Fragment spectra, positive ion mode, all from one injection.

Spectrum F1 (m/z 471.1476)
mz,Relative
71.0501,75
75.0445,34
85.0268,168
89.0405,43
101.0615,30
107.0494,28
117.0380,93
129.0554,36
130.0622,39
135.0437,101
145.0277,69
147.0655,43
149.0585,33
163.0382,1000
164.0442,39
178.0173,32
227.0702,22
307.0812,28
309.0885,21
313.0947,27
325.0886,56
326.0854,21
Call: Ion formula probably C21H27O12+. A better scan would help confirm this. Estimated probability 0.57. It comes off at 2.1 min.
Chance of each structure for C21H26O12 [M+H]+: CC1OC(OCC2OC(Oc3ccc4ccc(=O)oc4c3)C(O)C(O)C2O)C(O)C(O)C1O (23%); CC1OC(OC2C(Oc3ccc4ccc(=O)oc4c3)OC(CO)C(O)C2O)C(O)C(O)C1O (3%); none of these (74%)
Peaks: 71.0501 C4H7O+; 85.0268 C4H5O2+; 135.0437 C8H7O2+; 145.0277 C9H5O2+; 147.0655 C6H11O4+; 163.0382 C9H7O3+; 325.0886 C15H17O8+

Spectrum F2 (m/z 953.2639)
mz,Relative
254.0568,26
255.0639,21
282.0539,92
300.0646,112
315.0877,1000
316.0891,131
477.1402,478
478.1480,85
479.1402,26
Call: [2M+H]+ of C23H24O11; a weak lead is linaroside, COc1ccc(-c2cc(=O)c3c(O)c(OC)c(OC4OC(CO)C(O)C(O)C4O)cc3o2)cc1 or something close to it. This ion alone may not settle the call. Estimated probability 0.59. It comes off at 2.5 min.
Peaks: 315.0877 C17H15O6+

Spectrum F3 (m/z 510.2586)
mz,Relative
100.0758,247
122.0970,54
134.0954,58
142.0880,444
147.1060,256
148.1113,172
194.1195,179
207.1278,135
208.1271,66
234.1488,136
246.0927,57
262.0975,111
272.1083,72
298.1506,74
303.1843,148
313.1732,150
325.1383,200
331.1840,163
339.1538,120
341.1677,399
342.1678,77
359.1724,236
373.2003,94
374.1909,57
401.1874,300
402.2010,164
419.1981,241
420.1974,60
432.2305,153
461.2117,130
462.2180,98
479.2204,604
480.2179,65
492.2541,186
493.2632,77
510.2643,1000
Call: Ion formula probably C28H36N3O6+. Estimated probability 0.52. It comes off at 2.6 min.
Peaks: 100.0758 C5H10NO+; 122.0970 C8H12N+; 134.0954 C9H12N+; 142.0880 C7H12NO2+; 148.1113 C10H14N+; 194.1195 C11H16NO2+; 208.1271 C7H18N3O4+; 234.1488 C14H20NO2+; 246.0927 C17H12NO+; 262.0975 C16H12N3O+; 272.1083 C19H14NO+; 303.1843 C21H23N2+; 325.1383 C15H21N2O6+; 339.1538 C16H23N2O6+; 341.1677 C16H25N2O6+; 373.2003 C22H29O5+; 401.1874 C25H25N2O3+; 402.2010 C21H28N3O5+; 419.1981 C25H27N2O4+; 432.2305 C26H30N3O3+; 461.2117 C27H29N2O5+; 479.2204 C27H31N2O6+; 480.2179 C26H30N3O6+; 492.2541 C28H34N3O5+; 510.2643 precursor

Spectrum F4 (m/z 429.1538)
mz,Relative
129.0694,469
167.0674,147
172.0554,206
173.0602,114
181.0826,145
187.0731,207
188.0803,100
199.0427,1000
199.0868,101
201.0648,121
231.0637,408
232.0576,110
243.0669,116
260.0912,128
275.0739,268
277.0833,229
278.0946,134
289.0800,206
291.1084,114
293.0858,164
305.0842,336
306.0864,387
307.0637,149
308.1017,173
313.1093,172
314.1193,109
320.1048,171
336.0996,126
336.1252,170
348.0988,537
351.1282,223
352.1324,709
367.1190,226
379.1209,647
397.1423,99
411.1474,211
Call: Ion formula probably C23H25O8+. Estimated probability 0.57. It comes off at 2.7 min.
Peaks: 129.0694 C10H9+; 173.0602 C11H9O2+; 199.0427 C5H11O8+; 231.0637 C13H11O4+; 243.0669 C14H11O4+; 275.0739 C11H15O8+; 277.0833 C18H13O3+; 291.1084 C12H19O8+; 313.1093 C18H17O5+; 367.1190 C21H19O6+; 379.1209 C22H19O6+; 411.1474 C23H23O7+

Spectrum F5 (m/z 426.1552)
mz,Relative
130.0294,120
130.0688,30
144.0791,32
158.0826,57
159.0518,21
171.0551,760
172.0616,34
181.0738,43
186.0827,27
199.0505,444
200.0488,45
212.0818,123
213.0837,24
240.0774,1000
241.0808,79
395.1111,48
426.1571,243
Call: Ion C24H20N5O3+, likely [M+H]+ of C24H19N5O3; structure open. Likely class: Diazanaphthalenes. Estimated probability 0.77. It comes off at 2.8 min.
Chance of each structure for C24H21N5O4 [M+H-H2O]+: Cottoquinazoline F, CC1NC2N(C1=O)c1ccccc1C21CC2C(=O)N(C)C(O1)c1nc3ccccc3c(=O)n12 (7%); Fumiquinazoline, CC1NC2N(C1=O)c1ccccc1C21CC2C(=O)NC(C)(O1)c1nc3ccccc3c(=O)n12 (3%); none of these (90%)
Peaks: 171.0551 C10H7N2O+; 199.0505 C11H7N2O2+; 212.0818 C12H10N3O+; 240.0774 C13H10N3O2+; 395.1111 C23H15N4O3+; 426.1571 precursor

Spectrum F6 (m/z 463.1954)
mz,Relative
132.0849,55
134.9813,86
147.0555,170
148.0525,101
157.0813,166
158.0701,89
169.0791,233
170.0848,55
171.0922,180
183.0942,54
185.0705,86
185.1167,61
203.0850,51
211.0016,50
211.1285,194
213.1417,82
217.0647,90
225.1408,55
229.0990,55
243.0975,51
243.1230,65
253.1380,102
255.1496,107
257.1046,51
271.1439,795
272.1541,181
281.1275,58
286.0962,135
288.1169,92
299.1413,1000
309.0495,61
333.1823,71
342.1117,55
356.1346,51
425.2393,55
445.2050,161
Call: Ion C25H27N4O5+, likely [M+H]+ of C25H26N4O5; structure open. Estimated probability 0.76. It comes off at 2.9 min.
Chance of each structure for C25H26N4O5 [M+H]+: COC(=O)C(CC1(O)c2ccccc2N2C(=O)C(C)(C)N(C)C21)n1cnc2ccccc2c1=O (in silico) (12%); none of these (88%)
Peaks: 147.0555 C8H7N2O+; 158.0701 C9H8N3+; 171.0922 C11H11N2+; 185.0705 C11H9N2O+; 185.1167 C10H17O3+; 203.0850 C16H11+; 217.0647 C16H9O+; 225.1408 C15H17N2+; 243.0975 C10H15N2O5+; 255.1496 C16H19N2O+; 271.1439 C16H19N2O2+; 286.0962 C18H12N3O+; 309.0495 C16H9N2O5+

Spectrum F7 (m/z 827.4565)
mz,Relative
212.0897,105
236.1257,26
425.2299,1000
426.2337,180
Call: Ion formula probably C44H68NaO13+. This ion alone may not settle the call. Estimated probability 0.86. It comes off at 3.0 min.

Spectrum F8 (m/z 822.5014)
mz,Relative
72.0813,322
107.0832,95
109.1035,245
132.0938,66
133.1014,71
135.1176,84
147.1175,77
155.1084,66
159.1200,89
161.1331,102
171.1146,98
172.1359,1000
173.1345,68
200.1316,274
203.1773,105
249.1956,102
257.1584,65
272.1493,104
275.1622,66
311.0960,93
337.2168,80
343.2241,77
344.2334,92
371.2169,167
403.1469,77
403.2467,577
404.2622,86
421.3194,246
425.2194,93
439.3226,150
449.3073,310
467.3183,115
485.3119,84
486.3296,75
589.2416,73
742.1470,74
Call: Ion formula probably C44H72NO13+. A better scan would help confirm this. Estimated probability 0.88. It comes off at 3.1 min.
Peaks: 72.0813 C4H10N+; 133.1014 C10H13+; 135.1176 C10H15+; 147.1175 C11H15+; 155.1084 C9H15O2+; 161.1331 C12H17+; 173.1345 C13H17+; 203.1773 C15H23+; 272.1493 C13H22NO5+; 275.1622 C17H23O3+; 311.0960 C11H19O10+; 337.2168 C23H29O2+; 343.2241 C22H31O3+; 425.2194 C22H33O8+; 485.3119 C26H45O8+; 486.3296 C22H48NO10+

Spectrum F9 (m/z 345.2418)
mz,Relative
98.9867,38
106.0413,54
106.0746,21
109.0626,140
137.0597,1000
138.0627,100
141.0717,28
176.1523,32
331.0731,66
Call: Ion formula probably C22H33O3+. Estimated probability 0.81. It comes off at 3.3 min.
Chance of each structure for C22H32O3 [M+H]+: CC(=CCc1c(O)cc(C)cc1O)CCC=C(C)CC(=O)CC(C)C (9%); CC(=CCc1cc(O)c(C)cc1O)CCC=C(C)CC(=O)CC(C)C (6%); CC(=CCc1cc(O)c(C)cc1O)CCCC(C)=CC(=O)CC(C)C (3%); none of these (82%)
Peaks: 137.0597 C8H9O2+

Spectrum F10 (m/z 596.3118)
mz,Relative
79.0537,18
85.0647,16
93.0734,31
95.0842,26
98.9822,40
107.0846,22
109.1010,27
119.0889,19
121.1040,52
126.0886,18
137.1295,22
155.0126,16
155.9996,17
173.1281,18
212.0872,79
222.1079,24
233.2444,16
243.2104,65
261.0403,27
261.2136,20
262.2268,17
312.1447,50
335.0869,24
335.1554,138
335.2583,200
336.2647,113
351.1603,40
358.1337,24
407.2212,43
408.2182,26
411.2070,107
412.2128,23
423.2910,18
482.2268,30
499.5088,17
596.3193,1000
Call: Ion formula probably C27H47N3NaO10+. This ion alone may not settle the call. Estimated probability 0.72. It comes off at 3.4 min.
Peaks: 85.0647 C5H9O+; 109.1010 C8H13+; 126.0886 C5H13NNaO+; 335.0869 C13H16N2NaO7+; 351.1603 C13H28NaO9+; 411.2070 C18H32N2NaO7+; 596.3193 precursor

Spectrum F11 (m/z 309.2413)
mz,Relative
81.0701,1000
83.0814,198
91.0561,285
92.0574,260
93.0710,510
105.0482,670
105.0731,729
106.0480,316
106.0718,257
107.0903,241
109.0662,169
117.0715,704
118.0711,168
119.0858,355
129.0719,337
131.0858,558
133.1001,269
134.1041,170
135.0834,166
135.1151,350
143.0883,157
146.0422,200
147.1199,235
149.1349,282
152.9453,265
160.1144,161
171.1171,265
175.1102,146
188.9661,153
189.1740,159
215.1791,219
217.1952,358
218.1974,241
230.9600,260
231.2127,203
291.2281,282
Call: Ion formula probably C19H33O3+. Much of the strong signal is not assigned to this ion. It comes off at 3.6 min.

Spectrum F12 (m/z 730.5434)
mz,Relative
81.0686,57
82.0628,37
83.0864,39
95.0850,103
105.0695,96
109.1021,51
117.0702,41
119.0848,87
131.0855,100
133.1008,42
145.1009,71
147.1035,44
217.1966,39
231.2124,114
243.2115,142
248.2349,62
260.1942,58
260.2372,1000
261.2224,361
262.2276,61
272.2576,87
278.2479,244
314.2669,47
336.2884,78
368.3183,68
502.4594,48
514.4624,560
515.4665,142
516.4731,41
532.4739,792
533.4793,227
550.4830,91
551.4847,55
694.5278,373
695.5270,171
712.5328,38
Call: Probably HexCer 34:2;O4, C40H75NO10, as [M+H]+. Estimated probability 0.80. It comes off at 4.8 min.
Peaks: 81.0686 C6H9+; 95.0850 C7H11+; 105.0695 C8H9+; 109.1021 C8H13+; 117.0702 C9H9+; 119.0848 C9H11+; 131.0855 C10H11+; 133.1008 C10H13+; 145.1009 C11H13+; 231.2124 C17H27+; 243.2115 C18H27+; 248.2349 C17H30N+; 260.2372 C18H30N+; 261.2224 C18H29O+; 272.2576 C16H34NO2+; 278.2479 C18H32NO+; 314.2669 C18H36NO3+; 336.2884 C21H38NO2+; 368.3183 C22H42NO3+; 502.4594 C33H60NO2+; 516.4731 C34H62NO2+; 532.4739 C34H62NO3+; 550.4830 C34H64NO4+; 551.4847 C38H63O2+; 694.5278 C40H72NO8+

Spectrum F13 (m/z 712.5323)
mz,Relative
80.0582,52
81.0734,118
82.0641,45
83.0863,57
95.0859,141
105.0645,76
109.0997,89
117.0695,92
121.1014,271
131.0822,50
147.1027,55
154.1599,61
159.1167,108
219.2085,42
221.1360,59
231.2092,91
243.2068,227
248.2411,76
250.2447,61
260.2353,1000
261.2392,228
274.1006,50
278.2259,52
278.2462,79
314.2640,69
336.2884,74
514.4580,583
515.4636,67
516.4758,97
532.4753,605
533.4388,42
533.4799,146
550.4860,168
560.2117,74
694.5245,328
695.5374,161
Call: A weak lead: HexCer 34:3;O3, C40H73NO9, [M+H]+. Estimated probability 0.65. It comes off at 4.8 min.
Peaks: 82.0641 C5H8N+; 83.0863 C6H11+; 95.0859 C7H11+; 109.0997 C8H13+; 117.0695 C9H9+; 121.1014 C9H13+; 147.1027 C7H15O3+; 154.1599 C10H20N+; 159.1167 C12H15+; 219.2085 C16H27+; 231.2092 C17H27+; 260.2353 C18H30N+; 278.2462 C18H32NO+; 336.2884 C21H38NO2+; 514.4580 C34H60NO2+; 516.4758 C34H62NO2+; 532.4753 C34H62NO3+; 550.4860 C34H64NO4+; 694.5245 C40H72NO8+

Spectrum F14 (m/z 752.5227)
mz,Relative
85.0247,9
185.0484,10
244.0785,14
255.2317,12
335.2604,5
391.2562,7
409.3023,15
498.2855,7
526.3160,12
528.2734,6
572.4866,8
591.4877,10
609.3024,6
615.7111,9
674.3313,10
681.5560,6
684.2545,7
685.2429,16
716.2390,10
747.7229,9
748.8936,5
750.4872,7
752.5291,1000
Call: Ion formula probably C40H75NNaO10+. This ion alone may not settle the call. Estimated probability 0.78. It comes off at 4.8 min.
Peaks: 85.0247 C2H6NaO2+; 255.2317 C16H31O2+; 335.2604 C21H35O3+; 528.2734 C24H43NNaO10+; 591.4877 C33H67O8+; 752.5291 precursor

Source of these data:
Instrument: Maxis II HD Bruker q-TOF
Study design: A spectral library of natural product standards from the NIH NGC collection, analysed by untargeted LC-MS/MS in positive ionization mode. Each run is a pooled well of pure compounds from a 96-well plate, so there are no experimental groups to compare.
Run details: run type: standard; material: 4-hydroxy-9-(4-hydroxy-3,5-dimethoxyphenyl)-5a,6,8a,9-tetrahydro-5H-[2]benzofuro[5,6-f][1,3]benzodioxol-8-one
Title: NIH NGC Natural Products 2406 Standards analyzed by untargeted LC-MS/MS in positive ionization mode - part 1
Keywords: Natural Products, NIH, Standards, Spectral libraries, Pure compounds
